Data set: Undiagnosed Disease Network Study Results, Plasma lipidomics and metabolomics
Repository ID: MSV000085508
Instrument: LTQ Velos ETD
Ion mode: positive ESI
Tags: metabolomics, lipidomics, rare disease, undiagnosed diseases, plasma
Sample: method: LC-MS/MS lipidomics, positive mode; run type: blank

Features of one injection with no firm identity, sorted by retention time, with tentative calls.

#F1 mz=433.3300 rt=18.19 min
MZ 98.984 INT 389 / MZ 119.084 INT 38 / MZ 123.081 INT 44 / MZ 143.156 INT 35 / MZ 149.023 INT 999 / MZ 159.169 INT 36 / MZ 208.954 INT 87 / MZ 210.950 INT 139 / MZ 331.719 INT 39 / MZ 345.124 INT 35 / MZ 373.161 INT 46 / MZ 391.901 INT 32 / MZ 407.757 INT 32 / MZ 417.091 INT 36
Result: Tentative composition C27H45O4+. Estimated probability 0.58.
Assigned peaks: 123.081: C8H11O+; 149.023: C8H5O3+
Structure candidates for C27H44O4 [M+H]+, most likely first: 2-O-decyl 1-O-nonyl benzene-1,2-dicarboxylate, CCCCCCCCCCOC(=O)c1ccccc1C(=O)OCCCCCCCCC, p=16%; something else, p=84%

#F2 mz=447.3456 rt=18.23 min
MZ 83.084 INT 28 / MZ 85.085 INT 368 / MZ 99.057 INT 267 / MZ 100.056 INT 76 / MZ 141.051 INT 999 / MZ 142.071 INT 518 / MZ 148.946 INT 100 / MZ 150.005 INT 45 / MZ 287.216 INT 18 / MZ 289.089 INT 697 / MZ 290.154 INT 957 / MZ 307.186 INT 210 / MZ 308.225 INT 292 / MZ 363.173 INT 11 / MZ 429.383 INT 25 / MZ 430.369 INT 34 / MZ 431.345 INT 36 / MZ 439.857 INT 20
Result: Tentative composition C28H47O4+. A better scan would help confirm this. Some main peaks are unassigned, so the spectrum may be mixed.

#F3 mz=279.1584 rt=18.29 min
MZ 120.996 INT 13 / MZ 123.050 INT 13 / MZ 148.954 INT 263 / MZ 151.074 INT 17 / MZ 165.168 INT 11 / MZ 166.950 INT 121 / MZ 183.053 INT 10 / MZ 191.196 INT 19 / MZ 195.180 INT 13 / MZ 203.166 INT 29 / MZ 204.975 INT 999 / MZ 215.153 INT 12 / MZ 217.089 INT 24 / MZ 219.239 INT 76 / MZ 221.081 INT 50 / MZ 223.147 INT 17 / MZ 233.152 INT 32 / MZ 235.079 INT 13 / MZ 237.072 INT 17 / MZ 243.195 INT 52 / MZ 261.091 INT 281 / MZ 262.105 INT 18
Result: Composition C16H23O4+; not identified further. A better scan would help confirm this. Some main peaks are unassigned, so the spectrum may be mixed.

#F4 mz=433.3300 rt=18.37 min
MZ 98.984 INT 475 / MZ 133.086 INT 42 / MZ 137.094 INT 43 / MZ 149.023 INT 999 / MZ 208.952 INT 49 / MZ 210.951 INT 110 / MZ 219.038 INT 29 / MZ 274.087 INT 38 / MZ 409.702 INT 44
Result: Tentative composition C27H45O4+. Estimated probability 0.58.
Assigned peaks: 149.023: C8H5O3+
Structure candidates for C27H44O4 [M+H]+, most likely first: 2-O-decyl 1-O-nonyl benzene-1,2-dicarboxylate, CCCCCCCCCCOC(=O)c1ccccc1C(=O)OCCCCCCCCC, p=16%; something else, p=84%

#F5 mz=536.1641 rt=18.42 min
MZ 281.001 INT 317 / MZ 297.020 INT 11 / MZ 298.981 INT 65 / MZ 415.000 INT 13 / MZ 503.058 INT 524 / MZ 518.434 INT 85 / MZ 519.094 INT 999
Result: Likely siloxane background ion. A better scan would help confirm this. Estimated probability 0.93.

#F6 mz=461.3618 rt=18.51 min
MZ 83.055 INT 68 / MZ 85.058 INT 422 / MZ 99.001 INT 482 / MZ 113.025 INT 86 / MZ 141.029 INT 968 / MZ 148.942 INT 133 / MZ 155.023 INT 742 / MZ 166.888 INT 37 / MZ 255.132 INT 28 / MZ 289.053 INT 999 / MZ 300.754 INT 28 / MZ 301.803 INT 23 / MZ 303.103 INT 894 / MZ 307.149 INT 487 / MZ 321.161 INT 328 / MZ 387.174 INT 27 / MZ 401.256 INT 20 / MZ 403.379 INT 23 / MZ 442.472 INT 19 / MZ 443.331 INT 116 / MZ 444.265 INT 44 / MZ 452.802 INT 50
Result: Tentative composition C29H49O4+. A better scan would help confirm this. Some main peaks are unassigned, so the spectrum may be mixed.

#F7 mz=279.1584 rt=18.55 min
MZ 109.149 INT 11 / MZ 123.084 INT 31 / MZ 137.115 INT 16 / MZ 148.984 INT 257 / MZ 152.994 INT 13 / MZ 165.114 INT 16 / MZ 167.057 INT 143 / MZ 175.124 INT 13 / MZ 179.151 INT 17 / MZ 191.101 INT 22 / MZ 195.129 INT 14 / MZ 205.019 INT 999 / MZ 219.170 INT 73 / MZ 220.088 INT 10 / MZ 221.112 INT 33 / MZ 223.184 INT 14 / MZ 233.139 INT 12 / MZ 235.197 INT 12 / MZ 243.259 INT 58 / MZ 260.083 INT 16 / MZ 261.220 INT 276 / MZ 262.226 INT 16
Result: Composition C16H23O4+; not identified further. A better scan would help confirm this. Some main peaks are unassigned, so the spectrum may be mixed.

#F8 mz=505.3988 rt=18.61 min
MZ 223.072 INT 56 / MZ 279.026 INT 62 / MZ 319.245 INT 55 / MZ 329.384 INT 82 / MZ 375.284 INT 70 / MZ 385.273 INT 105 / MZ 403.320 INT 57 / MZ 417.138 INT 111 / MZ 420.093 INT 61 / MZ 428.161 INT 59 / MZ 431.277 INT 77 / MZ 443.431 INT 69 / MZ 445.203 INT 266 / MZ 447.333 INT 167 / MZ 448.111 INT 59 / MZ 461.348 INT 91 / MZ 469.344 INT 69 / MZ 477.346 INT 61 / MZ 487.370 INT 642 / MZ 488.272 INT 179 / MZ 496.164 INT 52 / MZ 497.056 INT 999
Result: Likely siloxane background ion. A better scan would help confirm this. Estimated probability 0.92.

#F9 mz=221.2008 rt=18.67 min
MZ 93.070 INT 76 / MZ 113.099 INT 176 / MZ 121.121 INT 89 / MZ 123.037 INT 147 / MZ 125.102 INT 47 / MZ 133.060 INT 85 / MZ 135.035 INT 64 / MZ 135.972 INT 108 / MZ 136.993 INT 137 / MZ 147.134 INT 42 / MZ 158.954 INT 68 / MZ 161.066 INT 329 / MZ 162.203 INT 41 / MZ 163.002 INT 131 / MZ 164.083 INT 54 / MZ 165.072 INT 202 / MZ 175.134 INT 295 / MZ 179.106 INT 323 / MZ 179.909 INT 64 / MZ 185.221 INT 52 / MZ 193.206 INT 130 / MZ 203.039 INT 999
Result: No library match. No confident formula. Neutral losses: CO to 193.206. Low-mass fragments fit 93.070 C7H9+.

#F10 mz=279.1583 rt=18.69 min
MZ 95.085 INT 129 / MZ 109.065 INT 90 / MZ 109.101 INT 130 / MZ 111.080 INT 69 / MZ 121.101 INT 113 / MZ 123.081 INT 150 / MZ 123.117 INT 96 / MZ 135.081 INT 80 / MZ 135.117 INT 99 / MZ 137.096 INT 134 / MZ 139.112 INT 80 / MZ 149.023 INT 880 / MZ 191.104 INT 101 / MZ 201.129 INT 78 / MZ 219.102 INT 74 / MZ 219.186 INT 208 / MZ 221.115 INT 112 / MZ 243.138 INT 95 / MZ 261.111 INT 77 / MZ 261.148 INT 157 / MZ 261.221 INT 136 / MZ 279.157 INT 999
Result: Ion C16H23O4+, likely [M+H]+ of C16H22O4; structure open. Estimated probability 0.85.
Assigned peaks: 95.085: C7H11+; 109.065: C7H9O+; 109.101: C8H13+; 111.080: C7H11O+; 121.101: C9H13+; 123.081: C8H11O+; 123.117: C9H15+; 135.081: C9H11O+; 135.117: C10H15+; 137.096: C9H13O+; 139.112: C9H15O+; 149.023: C8H5O3+; 219.102: C13H15O3+ loss of C3H8O; 243.138: C16H19O2+ loss of 2 H2O; 261.148: C16H21O3+ loss of H2O; 279.157: C16H23O4+ (precursor)
Structure candidates for C16H22O4 [M+H]+, most likely first: Dibutyl phthalate, CCCCOC(=O)c1ccccc1C(=O)OCCCC, p=17%; Octyl hydrogen phthalate, CCCCCCCCOC(=O)c1ccccc1C(=O)O, p=5%; something else, p=78%

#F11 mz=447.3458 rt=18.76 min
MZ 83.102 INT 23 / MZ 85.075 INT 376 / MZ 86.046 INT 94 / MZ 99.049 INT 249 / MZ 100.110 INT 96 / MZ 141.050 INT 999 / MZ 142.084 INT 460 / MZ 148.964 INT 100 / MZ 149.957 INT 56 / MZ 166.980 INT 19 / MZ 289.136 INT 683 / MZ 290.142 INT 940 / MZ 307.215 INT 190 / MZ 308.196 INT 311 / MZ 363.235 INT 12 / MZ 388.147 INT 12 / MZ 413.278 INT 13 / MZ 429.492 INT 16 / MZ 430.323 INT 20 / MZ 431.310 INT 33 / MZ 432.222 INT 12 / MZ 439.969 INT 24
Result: Tentative composition C28H47O4+. A better scan would help confirm this. Some main peaks are unassigned, so the spectrum may be mixed.

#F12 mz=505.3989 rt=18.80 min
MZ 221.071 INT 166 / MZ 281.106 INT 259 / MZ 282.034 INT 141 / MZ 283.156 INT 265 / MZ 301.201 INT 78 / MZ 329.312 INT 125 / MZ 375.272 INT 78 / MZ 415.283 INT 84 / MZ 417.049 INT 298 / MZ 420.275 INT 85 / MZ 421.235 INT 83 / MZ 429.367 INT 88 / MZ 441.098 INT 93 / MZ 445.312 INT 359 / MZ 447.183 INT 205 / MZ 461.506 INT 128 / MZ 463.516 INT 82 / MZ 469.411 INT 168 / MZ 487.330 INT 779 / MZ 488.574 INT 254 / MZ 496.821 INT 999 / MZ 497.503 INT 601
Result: Likely siloxane background ion. A better scan would help confirm this. Estimated probability 0.93.

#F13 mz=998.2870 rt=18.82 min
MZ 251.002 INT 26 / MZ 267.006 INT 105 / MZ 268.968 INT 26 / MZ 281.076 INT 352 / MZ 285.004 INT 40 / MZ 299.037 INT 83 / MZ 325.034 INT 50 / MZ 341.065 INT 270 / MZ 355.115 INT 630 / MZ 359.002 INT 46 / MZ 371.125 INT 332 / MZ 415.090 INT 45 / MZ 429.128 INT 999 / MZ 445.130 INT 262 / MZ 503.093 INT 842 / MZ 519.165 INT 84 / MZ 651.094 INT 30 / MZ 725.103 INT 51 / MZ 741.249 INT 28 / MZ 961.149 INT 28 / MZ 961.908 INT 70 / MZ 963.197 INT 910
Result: Likely siloxane background ion. A better scan would help confirm this. Estimated probability 0.93.

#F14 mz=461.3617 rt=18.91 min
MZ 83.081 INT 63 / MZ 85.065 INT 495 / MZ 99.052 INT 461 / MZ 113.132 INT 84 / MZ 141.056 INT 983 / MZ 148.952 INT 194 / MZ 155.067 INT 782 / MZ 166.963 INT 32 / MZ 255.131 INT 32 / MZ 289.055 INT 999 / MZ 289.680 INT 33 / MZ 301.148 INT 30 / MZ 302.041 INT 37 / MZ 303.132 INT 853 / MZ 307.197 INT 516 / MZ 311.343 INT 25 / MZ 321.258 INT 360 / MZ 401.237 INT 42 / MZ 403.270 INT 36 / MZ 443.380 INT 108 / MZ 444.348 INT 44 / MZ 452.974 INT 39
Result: Composition C29H49O4+; not identified further. A better scan would help confirm this. Some main peaks are unassigned, so the spectrum may be mixed.

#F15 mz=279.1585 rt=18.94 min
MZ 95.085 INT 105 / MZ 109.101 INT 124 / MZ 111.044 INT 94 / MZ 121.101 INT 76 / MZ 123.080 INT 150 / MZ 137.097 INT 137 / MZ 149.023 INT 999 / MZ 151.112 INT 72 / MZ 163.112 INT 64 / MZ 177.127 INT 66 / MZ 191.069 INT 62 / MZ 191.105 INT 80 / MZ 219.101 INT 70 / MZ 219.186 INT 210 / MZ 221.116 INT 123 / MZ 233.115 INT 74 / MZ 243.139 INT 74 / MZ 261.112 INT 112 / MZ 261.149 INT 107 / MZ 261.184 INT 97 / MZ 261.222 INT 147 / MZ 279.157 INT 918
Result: Ion C16H23O4+, likely [M+H]+ of C16H22O4; structure open. Estimated probability 1.00.
Assigned peaks: 95.085: C7H11+; 109.101: C8H13+; 111.044: C6H7O2+; 121.101: C9H13+; 123.080: C8H11O+; 137.097: C9H13O+; 149.023: C8H5O3+; 151.112: C10H15O+; 163.112: C11H15O+; 177.127: C12H17O+; 191.069: C11H11O3+ loss of C5H12O; 219.101: C13H15O3+ loss of C3H8O; 221.116: C13H17O3+ loss of C3H6O; 233.115: C14H17O3+ loss of C2H6O; 243.139: C16H19O2+ loss of 2 H2O; 261.149: C16H21O3+ loss of H2O; 279.157: C16H23O4+ (precursor)
Structure candidates for C16H22O4 [M+H]+, most likely first: Dibutyl phthalate, CCCCOC(=O)c1ccccc1C(=O)OCCCC, p=16%; Octyl hydrogen phthalate, CCCCCCCCOC(=O)c1ccccc1C(=O)O, p=9%; MEHP, CCCCC(CC)COC(=O)c1ccccc1C(=O)O, p=4%; Diisobutyl phthalate, CC(C)COC(=O)c1ccccc1C(=O)OCC(C)C, p=3%; something else, p=68%
